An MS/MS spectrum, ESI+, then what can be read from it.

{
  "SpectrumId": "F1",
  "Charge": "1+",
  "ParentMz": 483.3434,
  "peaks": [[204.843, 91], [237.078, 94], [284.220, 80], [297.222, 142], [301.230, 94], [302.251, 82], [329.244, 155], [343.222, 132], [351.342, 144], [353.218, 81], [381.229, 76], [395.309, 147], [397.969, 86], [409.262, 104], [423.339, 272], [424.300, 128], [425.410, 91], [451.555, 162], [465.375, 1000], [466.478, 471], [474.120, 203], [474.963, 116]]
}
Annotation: Best ion formula, uncertain: C29H48NaO4+. This ion alone may not settle the call. RT 86.8 min.

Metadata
Sample origin: Homo sapiens
Acquired on: LTQ Orbitrap Velos
Time: 12 hours
Treatment: MERS-CoV expressing RFP infection
Method: lipidomics, positive mode
Material: Calu-3 2B4 cells
Project: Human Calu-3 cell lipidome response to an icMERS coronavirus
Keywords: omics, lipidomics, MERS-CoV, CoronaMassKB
